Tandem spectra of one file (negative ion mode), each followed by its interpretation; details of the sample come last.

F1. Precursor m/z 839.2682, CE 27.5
59.0139 52 C2H3O2-
71.0139 48 C3H3O2-
87.0088 18 C3H3O3-
89.0245 59 C3H5O3-
93.0346 26 C6H5O-
101.0245 43 C4H5O3-
113.0246 21 C5H5O3-
179.0562 33 C6H11O6-
221.0667 15 C8H13O7-
341.1091 22 C12H21O11-
383.1194 60 C14H23O12-
485.1523 14 C18H29O15-
665.2151 100 C24H41O21- loss of C7H10O5
666.2180 19
Annotation: Likely formula C31H52O26 ([M-H]-, ion C31H51O26-). Likely class: Organooxygen compounds.

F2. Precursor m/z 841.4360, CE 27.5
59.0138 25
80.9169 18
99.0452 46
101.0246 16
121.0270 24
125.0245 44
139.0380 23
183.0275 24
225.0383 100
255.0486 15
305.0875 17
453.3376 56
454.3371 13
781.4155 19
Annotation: Precursor loses C2H4O2 to 781.4155. Low-mass fragments fit 125.0245 C6H5O3-, 101.0246 C4H5O3-, 99.0452 C5H7O2-, 59.0138 C2H3O2-.

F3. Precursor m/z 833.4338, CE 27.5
59.0138 27 C2H3O2-
61.9883 38
71.0137 5 C3H3O2-
99.0452 32 C5H7O2-
101.0245 12 C4H5O3-
125.0246 39 C6H5O3-
305.0880 9 C12H17O9-
467.3168 100 C30H43O4-
468.3200 18
481.3305 4
485.3266 7 C30H45O5-
509.3233 6
527.3377 6 C32H47O6-
Annotation: Tentative composition C44H65O15-.

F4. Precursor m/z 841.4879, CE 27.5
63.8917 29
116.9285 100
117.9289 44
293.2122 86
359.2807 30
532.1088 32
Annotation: Tentative composition C44H74O13P-. Much of the strong signal is not assigned to this ion.

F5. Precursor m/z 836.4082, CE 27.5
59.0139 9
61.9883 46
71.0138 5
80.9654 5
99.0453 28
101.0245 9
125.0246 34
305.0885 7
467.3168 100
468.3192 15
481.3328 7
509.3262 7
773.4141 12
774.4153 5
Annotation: Low-mass fragments fit 125.0246 C6H5O3-, 101.0245 C4H5O3-, 99.0453 C5H7O2-, 71.0138 C3H3O2-, 59.0139 C2H3O2-.

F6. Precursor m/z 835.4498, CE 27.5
59.0139 26 C2H3O2-
61.9883 8
99.0453 11 C5H7O2-
101.0246 8 C4H5O3-
125.0247 11 C6H5O3-
289.1808 11 C18H25O3-
305.0873 10 C12H17O9-
309.2067 5
469.3326 100 C30H45O4-
470.3354 20
529.3525 13
691.4068 16 C38H59O11- loss of C6H8O4
733.4168 6 C40H61O12- loss of C4H6O3
835.4454 6 C44H67O15- (precursor)
Annotation: Tentative composition C44H67O15-.

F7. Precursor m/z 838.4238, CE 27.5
59.0138 8 C2H3O2-
61.9883 33
91.0838 5
99.0454 18 C5H7O2-
101.0245 5 C4H5O3-
125.0244 24 C6H5O3-
389.7841 4
469.3321 100 C30H45O4-
470.3359 19
579.5120 4
775.4316 22
776.4319 7
Annotation: Tentative composition C42H64NO16-.

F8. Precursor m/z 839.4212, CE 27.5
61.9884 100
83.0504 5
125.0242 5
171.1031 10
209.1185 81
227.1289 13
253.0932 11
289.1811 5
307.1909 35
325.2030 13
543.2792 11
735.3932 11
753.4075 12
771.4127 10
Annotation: Low-mass fragments fit 171.1031 C9H15O3-, 125.0242 C6H5O3-, 83.0504 C5H7O-.

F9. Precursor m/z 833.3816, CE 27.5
59.0138 25 C2H3O2-
71.0139 19 C3H3O2-
89.0245 15 C3H5O3-
97.0296 10 C5H5O2-
101.0246 16 C4H5O3-
109.0660 23 C7H9O-
163.1130 18 C11H15O-
207.1027 64 C12H15O3-
209.1184 100 C12H17O3-
225.1132 33 C12H17O4-
227.1289 13 C12H19O4-
397.1354 23 C15H25O12-
815.3735 17 C39H59O18- loss of H2O
833.3820 32 C39H61O19- (precursor)
Annotation: Tentative composition C39H61O19-.

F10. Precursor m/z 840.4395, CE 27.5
59.0137 12 C2H3O2-
61.9883 67
71.0138 5 C3H3O2-
73.0295 5 C3H5O2-
99.0453 35 C5H7O2-
101.0244 12 C4H5O3-
123.0451 4 C7H7O2-
125.0246 37 C6H5O3-
305.0889 7 C12H17O9-
471.3481 100 C30H47O4-
472.3520 19
485.3644 4 C31H49O4-
777.4439 28
778.4468 11
Annotation: Tentative composition C42H66NO16-.

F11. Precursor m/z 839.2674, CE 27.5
59.0139 48 C2H3O2-
71.0138 54 C3H3O2-
87.0088 16 C3H3O3-
89.0245 51 C3H5O3-
93.0347 19 C6H5O-
101.0245 36 C4H5O3-
113.0246 23 C5H5O3-
179.0563 33 C6H11O6-
221.0671 14 C8H13O7-
341.1090 23 C12H21O11-
383.1197 62 C14H23O12-
485.1516 17 C18H29O15-
665.2149 100 C24H41O21- loss of C7H10O5
666.2194 17
Annotation: Likely formula C31H52O26 ([M-H]-, ion C31H51O26-).

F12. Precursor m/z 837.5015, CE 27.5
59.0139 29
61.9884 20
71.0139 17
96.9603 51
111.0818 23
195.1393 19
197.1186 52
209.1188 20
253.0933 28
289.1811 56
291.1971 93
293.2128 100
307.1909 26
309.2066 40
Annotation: Low-mass fragments fit 111.0818 C7H11O-, 71.0139 C3H3O2-, 59.0139 C2H3O2-.

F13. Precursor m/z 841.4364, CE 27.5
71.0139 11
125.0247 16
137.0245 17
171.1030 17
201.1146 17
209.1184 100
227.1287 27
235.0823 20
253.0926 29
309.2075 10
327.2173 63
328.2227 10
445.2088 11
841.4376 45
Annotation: Low-mass fragments fit 171.1030 C9H15O3-, 125.0247 C6H5O3-, 71.0139 C3H3O2-.

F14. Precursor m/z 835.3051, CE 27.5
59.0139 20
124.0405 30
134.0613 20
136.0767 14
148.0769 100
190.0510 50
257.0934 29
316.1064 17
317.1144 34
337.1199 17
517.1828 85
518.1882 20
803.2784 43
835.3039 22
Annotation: Precursor loses CH4O to 803.2784. Low-mass fragments fit 136.0767 C8H10NO-, 124.0405 C6H6NO2-, 59.0139 C2H3O2-.

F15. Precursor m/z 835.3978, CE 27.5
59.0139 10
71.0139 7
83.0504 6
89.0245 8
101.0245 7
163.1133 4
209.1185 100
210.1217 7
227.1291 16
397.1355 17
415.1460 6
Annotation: Low-mass fragments fit 101.0245 C4H5O3-, 89.0245 C3H5O3-, 83.0504 C5H7O-, 71.0139 C3H3O2-, 59.0139 C2H3O2-.

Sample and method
Species named by the depositors: Schisandra chinensis
Acquired on: Q Exactive
Project: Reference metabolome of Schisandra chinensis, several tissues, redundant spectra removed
